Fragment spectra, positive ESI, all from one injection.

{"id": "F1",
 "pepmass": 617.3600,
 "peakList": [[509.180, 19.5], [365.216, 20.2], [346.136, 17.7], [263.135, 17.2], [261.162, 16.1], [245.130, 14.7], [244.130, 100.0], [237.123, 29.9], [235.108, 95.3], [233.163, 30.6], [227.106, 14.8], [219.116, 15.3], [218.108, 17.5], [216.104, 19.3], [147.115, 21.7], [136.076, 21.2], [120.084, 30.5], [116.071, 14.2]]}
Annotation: C31H49N6O7+; most likely C31H48N6O7 as [M+H]+. No structure assigned. Likely class: Polypeptides. This scan alone may not settle the call. Confidence 0.89. tR 3.8 min.
Peak assignments: 116.071 C5H10NO2+; 136.076 C8H10NO+; 218.108 C17H14+•; 219.116 C17H15+; 227.106 C15H15O2+; 235.108 C12H15N2O3+; 237.123 C12H17N2O3+; 244.130 C10H18N3O4+; 245.130 C14H17N2O2+; 261.162 C15H21N2O2+; 263.135 C9H19N4O5+; 346.136 C12H20N5O7+; 365.216 C13H29N6O6+

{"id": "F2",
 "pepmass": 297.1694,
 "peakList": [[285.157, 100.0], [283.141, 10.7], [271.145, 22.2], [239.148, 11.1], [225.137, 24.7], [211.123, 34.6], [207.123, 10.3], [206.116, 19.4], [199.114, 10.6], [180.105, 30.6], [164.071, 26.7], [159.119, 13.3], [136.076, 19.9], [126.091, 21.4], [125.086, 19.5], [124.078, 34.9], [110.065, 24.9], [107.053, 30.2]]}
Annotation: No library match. Formula: undetermined. tR 4.4 min.

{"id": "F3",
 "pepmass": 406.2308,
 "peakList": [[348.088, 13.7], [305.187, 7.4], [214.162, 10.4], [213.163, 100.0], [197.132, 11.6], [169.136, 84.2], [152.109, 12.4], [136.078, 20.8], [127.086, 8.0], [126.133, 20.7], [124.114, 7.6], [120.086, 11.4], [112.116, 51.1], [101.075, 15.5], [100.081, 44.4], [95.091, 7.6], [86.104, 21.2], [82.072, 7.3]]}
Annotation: Tentative composition C21H32N3O5+. This scan alone may not settle the call. Much of the strong signal is not assigned to this ion. tR 4.0 min.

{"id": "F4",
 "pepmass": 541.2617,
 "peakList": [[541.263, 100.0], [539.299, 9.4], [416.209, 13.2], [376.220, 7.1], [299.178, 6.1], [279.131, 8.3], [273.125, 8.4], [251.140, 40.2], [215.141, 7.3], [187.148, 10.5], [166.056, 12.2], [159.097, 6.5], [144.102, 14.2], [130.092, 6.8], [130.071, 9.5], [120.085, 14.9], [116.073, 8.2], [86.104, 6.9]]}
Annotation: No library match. Formula: undetermined. tR 4.0 min.

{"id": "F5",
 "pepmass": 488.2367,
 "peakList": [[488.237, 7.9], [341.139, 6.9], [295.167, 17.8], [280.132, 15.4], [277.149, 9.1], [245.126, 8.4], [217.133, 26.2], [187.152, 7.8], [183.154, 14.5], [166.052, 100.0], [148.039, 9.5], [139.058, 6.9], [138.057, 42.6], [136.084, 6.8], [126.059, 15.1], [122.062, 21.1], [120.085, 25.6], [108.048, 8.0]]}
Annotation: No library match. Formula: undetermined. tR 3.8 min.

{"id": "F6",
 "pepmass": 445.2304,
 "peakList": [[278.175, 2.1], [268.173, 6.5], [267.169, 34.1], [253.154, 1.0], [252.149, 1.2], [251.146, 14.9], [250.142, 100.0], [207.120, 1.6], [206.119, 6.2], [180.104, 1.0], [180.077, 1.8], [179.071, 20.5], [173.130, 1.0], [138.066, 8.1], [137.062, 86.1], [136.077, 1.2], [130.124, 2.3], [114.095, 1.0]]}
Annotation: Tentatively JBIR-94, COc1cc(CCC(=O)NCCCCNC(=O)CCc2ccc(O)c(OC)c2)ccc1O (C24H32N2O6, [M+H]+). Confidence 0.66. tR 3.9 min.
Ranked candidates for C24H32N2O6 [M+H]+: JBIR-94, COc1cc(CCC(=O)NCCCCNC(=O)CCc2ccc(O)c(OC)c2)ccc1O, p=66%; not listed, p=34%
Peak assignments: 179.071 C10H11O3+; 206.119 C12H16NO2+; 267.169 C14H23N2O3+

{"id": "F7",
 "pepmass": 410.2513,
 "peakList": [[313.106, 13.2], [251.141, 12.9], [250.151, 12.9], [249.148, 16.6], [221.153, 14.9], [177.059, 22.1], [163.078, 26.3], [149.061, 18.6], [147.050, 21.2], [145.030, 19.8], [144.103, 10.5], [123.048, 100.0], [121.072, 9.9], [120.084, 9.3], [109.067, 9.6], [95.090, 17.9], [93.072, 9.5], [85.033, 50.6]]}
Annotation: Tentative composition C22H36NO6+. Much of the strong signal is not assigned to this ion. tR 4.4 min.

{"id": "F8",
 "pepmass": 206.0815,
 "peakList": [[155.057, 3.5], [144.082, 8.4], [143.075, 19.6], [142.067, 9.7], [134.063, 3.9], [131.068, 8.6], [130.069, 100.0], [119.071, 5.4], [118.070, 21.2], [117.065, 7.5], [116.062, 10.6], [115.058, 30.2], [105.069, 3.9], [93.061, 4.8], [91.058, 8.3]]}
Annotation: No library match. Formula: undetermined. Small ions: 144.082 C10H10N+, 142.067 C10H8N+. tR 3.6 min.

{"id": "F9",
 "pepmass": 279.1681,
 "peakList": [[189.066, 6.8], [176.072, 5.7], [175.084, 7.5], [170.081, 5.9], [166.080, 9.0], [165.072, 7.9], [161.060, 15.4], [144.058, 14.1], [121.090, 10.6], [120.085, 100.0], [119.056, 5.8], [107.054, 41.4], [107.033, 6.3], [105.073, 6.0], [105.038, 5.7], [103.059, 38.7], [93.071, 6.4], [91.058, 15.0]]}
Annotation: Ion formula C15H23N2O3+; adduct and structure open. Much of the strong signal is not assigned to this ion. tR 3.9 min.

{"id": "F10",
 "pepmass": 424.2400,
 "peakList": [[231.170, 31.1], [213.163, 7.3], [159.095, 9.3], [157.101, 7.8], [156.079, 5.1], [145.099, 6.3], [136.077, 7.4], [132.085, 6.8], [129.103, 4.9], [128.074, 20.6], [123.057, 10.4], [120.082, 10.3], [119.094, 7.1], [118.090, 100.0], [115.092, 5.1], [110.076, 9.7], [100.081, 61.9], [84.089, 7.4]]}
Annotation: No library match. Formula: undetermined. Small ions: 157.101 C12H13+, 120.082 C8H10N+. tR 3.5 min.

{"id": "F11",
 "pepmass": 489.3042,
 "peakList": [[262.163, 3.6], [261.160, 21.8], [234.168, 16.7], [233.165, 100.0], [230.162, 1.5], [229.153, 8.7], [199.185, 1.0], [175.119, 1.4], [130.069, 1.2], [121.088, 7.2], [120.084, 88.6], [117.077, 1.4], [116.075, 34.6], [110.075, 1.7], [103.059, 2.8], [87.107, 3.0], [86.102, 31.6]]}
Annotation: Ion formula C26H41N4O5+; adduct and structure open. Much of the strong signal is not assigned to this ion. tR 4.1 min.

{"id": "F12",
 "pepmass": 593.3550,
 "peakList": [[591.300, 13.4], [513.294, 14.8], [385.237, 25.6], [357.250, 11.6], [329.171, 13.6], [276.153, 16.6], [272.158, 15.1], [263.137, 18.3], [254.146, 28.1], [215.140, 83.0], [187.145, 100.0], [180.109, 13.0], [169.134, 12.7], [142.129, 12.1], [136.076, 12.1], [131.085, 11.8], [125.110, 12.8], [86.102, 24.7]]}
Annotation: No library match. Formula: undetermined. tR 4.3 min.

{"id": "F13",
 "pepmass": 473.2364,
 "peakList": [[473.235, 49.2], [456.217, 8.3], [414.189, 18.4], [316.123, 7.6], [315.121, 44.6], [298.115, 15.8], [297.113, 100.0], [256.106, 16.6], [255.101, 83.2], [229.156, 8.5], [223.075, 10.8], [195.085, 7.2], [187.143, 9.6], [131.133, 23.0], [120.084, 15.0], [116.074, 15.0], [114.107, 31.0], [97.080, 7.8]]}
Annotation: Tentative composition C24H33N4O6+. This spectrum alone may not be enough to confirm it. Confidence 0.53. tR 3.7 min.
Peak assignments: 223.075 C15H11O2+; 229.156 C11H21N2O3+; 255.101 C16H15O3+; 297.113 C18H17O4+; 414.189 C23H28NO6+; 473.235 precursor

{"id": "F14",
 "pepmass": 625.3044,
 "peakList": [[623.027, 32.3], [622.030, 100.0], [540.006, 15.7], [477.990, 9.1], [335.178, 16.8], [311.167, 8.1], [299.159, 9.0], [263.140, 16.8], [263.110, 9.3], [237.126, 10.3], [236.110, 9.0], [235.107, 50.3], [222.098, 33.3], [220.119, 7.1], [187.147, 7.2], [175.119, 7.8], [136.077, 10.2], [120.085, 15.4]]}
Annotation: Tentative composition C29H45N4O11+. This scan alone may not settle the call. Much of the strong signal is not assigned to this ion. tR 3.8 min.

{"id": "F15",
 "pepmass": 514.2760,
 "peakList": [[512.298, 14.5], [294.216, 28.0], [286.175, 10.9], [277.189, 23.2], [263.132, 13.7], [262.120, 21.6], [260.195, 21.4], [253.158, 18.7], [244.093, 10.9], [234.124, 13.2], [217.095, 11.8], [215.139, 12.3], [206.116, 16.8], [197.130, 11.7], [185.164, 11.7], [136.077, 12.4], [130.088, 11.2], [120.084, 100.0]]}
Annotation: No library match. Formula: undetermined. Small ions: 136.077 C8H10NO+. tR 3.6 min.

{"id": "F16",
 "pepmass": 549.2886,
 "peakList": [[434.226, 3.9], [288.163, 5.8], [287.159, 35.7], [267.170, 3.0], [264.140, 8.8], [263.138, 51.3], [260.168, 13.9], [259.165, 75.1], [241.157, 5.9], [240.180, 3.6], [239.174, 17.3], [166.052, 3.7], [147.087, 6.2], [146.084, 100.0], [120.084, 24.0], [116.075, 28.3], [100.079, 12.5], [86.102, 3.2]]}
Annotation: Tentative composition C27H41N4O8+. Confidence 0.63. tR 3.7 min.
Peak assignments: 146.084 C9H10N2+•; 239.174 C13H23N2O2+; 259.165 C12H23N2O4+; 263.138 C14H19N2O3+

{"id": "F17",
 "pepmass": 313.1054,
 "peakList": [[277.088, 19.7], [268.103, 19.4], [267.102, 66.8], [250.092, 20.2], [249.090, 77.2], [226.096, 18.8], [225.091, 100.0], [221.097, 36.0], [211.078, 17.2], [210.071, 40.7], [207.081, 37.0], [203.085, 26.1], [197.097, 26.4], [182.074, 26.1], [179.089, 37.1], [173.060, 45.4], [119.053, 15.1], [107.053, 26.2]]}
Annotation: C18H17O5+; most likely C18H16O5 as [M+H]+. No structure assigned. Confidence 0.87. tR 4.1 min.
Peak assignments: 173.060 C11H9O2+; 182.074 C13H10O+•; 197.097 C14H13O+; 203.085 C16H11+; 207.081 C15H11O+; 221.097 C16H13O+; 225.091 C15H13O2+; 249.090 C17H13O2+; 267.102 C17H15O3+; 277.088 C18H13O3+

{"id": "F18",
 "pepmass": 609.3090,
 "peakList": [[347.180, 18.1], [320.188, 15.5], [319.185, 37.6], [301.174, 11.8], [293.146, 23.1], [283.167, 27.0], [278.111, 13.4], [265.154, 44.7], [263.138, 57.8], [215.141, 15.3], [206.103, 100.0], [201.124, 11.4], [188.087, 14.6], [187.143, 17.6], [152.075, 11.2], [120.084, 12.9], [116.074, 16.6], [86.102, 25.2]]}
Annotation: C29H45N4O10+; most likely C29H44N4O10 as [M+H]+. No structure assigned. This scan alone may not settle the call. Confidence 0.85. tR 3.6 min.
Peak assignments: 201.124 C9H17N2O3+; 206.103 C8H16NO5+; 215.141 C10H19N2O3+; 263.138 C14H19N2O3+; 265.154 C14H21N2O3+; 283.167 C14H23N2O4+; 293.146 C10H21N4O6+; 319.185 C14H27N2O6+

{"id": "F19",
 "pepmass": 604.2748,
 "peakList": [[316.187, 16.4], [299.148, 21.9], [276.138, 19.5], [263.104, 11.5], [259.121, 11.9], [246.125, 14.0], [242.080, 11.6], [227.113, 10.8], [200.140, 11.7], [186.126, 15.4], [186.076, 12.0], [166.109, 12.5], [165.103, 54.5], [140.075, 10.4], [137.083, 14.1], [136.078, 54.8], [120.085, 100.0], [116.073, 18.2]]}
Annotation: Tentative composition C32H38N5O7+. This scan alone may not settle the call. Confidence 0.73. tR 3.9 min.
Peak assignments: 165.103 C9H13N2O+; 200.140 C9H18N3O2+; 263.104 C13H15N2O4+; 276.138 C19H18NO+; 316.187 C14H26N3O5+

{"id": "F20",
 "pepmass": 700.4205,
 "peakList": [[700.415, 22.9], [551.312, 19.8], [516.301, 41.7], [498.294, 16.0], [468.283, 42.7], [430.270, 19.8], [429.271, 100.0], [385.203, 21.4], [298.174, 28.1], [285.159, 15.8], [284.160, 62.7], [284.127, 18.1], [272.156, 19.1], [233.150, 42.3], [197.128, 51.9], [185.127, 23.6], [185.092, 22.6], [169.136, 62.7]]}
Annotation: Tentative composition C32H58N7O10+. Confidence 0.59. tR 3.8 min.
Peak assignments: 185.092 C8H13N2O3+; 197.128 C10H17N2O2+; 272.156 C7H22N5O6+; 498.294 C23H40N5O7+

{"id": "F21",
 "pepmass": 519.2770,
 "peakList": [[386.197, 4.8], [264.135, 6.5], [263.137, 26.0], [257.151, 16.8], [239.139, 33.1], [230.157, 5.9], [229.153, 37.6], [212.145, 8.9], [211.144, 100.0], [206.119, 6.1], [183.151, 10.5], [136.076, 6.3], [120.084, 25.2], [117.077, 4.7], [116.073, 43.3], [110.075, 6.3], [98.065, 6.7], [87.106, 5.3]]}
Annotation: C26H39N4O7+; most likely C26H38N4O7 as [M+H]+. No structure assigned. Likely class: Carboxylic acids and derivatives. Confidence 0.87. tR 3.6 min.
Peak assignments: 136.076 C8H10NO+; 206.119 C12H16NO2+; 211.144 C11H19N2O2+; 239.139 C12H19N2O3+; 257.151 C12H21N2O4+; 264.135 C13H18N3O3+; 386.197 C22H28NO5+

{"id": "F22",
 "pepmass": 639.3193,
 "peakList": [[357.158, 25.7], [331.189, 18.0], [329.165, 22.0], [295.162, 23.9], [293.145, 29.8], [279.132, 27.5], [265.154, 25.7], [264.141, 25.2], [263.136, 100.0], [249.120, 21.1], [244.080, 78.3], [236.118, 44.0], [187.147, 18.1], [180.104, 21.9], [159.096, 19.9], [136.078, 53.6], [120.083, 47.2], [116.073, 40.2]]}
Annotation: Tentative composition C30H47N4O11+. This scan alone may not settle the call. Confidence 0.71. tR 3.9 min.
Ranked candidates for C30H46N4O11 [M+H]+: CC(C)CC(NC(=O)C(NCC(=O)C(O)C(O)C(O)CO)C(C)O)C(=O)NC(Cc1ccccc1)C(=O)N1CCCC1C(=O)O (in silico), p=6%; CCC(C)C(NC(=O)C(NCC(=O)C(O)C(O)C(O)CO)C(C)O)C(=O)NC(Cc1ccccc1)C(=O)N1CCCC1C(=O)O (in silico), p=5%; not listed, p=89%
Peak assignments: 236.118 C15H14N3+; 249.120 C8H17N4O5+; 263.136 C9H19N4O5+; 265.154 C14H21N2O3+; 293.145 C10H21N4O6+; 295.162 C10H23N4O6+

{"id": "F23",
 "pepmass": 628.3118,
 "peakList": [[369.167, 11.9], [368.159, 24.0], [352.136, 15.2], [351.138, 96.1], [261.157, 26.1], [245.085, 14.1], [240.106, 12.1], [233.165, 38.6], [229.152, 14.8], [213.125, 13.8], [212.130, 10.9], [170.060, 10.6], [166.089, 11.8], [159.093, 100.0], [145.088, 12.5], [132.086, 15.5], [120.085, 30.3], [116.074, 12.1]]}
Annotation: Tentative composition C35H42N5O6+. Confidence 0.58. tR 4.3 min.
Peak assignments: 145.088 C10H11N+•; 159.093 C10H11N2+; 170.060 C11H8NO+; 212.130 C11H18NO3+; 213.125 C10H17N2O3+; 233.165 C14H21N2O+; 245.085 C17H11NO+•; 261.157 C10H21N4O4+; 351.138 C25H19O2+; 352.136 C24H18NO2+

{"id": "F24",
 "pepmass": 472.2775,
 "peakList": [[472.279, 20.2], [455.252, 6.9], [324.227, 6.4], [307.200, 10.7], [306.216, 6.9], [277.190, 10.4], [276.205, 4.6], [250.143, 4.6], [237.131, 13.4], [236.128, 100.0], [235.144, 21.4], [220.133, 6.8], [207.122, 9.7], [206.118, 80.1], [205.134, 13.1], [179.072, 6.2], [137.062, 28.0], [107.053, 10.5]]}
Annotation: Tentative composition C26H38N3O5+. Confidence 0.64. tR 3.5 min.
Ranked candidates for C26H37N3O5 [M+H]+: COc1cc(CCC(=O)NCCCN(CCCCN)C(=O)CCc2ccc(O)cc2)ccc1O (in silico), p=7%; COc1cc(CCC(=O)NCCCCNCCCNC(=O)CCc2ccc(O)cc2)ccc1O (in silico), p=3%; not listed, p=90%
Peak assignments: 179.072 C10H11O3+; 205.134 C12H17N2O+; 206.118 C12H16NO2+; 220.133 C13H18NO2+; 235.144 C13H19N2O2+; 236.128 C13H18NO3+; 250.143 C14H20NO3+; 277.190 C16H25N2O2+; 307.200 C17H27N2O3+; 324.227 C17H30N3O3+; 455.252 C26H35N2O5+; 472.279 precursor

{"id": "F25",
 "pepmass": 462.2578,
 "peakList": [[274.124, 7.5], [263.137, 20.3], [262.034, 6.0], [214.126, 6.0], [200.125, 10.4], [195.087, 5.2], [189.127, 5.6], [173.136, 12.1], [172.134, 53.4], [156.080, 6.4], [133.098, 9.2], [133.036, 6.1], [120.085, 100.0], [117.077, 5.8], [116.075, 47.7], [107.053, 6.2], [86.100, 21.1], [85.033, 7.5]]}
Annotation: Tentative composition C24H36N3O6+. Much of the strong signal is not assigned to this ion. tR 4.2 min.

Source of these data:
Sample origin: Mus musculus
Instrument: maXis 4G
Study design: Mice were gavaged with vehicle or bile acids (glycocholic, taurocholic, a mix of novel phenylalanocholic, leucocholic and tyrosocholic acids, and PLT). Feces, blood and gut and liver tissues were sampled to follow bile acid metabolism and distribution.
Extract: methanol-water (7:3)
Treatment: glycocholic acid gavage
Material: feces
Data set: Bile acids gavage experiment
Tags: bile acids, mice
MassIVE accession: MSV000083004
